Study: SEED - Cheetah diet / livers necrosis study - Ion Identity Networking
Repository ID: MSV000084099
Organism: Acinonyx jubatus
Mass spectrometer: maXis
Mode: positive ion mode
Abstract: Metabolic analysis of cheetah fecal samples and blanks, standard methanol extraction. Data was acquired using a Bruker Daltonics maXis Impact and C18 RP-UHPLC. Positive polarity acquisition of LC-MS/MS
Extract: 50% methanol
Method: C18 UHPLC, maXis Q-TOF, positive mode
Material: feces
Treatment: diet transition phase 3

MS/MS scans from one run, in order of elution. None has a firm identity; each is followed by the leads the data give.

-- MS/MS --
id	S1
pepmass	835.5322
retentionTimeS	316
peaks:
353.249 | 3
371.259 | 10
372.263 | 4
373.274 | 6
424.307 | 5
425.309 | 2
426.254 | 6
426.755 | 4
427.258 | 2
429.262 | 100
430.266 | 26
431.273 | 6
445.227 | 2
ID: Tentative composition C48H76NaO10+. Likely class: Steroids and steroid derivatives.

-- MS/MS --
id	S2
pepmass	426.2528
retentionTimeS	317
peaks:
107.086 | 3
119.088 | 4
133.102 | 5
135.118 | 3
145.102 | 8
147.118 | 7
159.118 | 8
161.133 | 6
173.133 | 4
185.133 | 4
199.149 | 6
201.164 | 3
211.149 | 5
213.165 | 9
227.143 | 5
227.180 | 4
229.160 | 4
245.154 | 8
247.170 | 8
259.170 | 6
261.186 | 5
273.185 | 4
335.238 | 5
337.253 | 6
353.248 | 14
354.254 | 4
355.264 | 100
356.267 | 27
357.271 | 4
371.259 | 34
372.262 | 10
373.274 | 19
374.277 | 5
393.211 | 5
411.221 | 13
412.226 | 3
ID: By mass alone: 161.133 C12H17+, 159.118 C12H15+, 147.118 C11H15+, 145.102 C11H13+. No formula scored well. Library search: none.

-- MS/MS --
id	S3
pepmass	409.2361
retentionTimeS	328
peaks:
67.055 | 16 <C5H7+>
79.055 | 13 <C6H7+>
81.073 | 9
85.029 | 17 <C4H5O2+>
91.055 | 29 <C7H7+>
93.070 | 7 <C7H9+>
95.086 | 13 <C7H11+>
96.091 | 5
99.082 | 13 <C6H11O+>
107.087 | 14 <C8H11+>
109.102 | 59 <C8H13+>
119.087 | 63 <C9H11+>
120.089 | 5
121.103 | 16
123.118 | 10 <C9H15+>
131.082 | 5
133.103 | 36 <C10H13+>
135.118 | 10 <C10H15+>
139.113 | 5 <C9H15O+>
144.103 | 45
147.120 | 10
151.115 | 5
153.132 | 5
161.135 | 12
163.148 | 32 <C12H19+>
169.105 | 5
189.164 | 100 <C14H21+>
190.169 | 13
207.175 | 30 <C14H23O+>
208.177 | 5
225.156 | 5
227.092 | 6
249.182 | 10
287.124 | 5
333.206 | 10
351.218 | 12
ID: Ion formula C24H34NaO4+; adduct and structure open. A better scan would help confirm this.
Candidates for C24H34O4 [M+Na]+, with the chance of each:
29% Bufalin, CC12CCC(O)CC1CCC1C2CCC2(C)C(c3ccc(=O)oc3)CCC12O
71% other

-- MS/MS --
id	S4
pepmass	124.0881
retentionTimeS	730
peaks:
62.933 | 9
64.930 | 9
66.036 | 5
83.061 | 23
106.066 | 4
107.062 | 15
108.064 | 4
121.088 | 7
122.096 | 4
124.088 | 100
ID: Ion formula C6H10N3+; adduct and structure open.
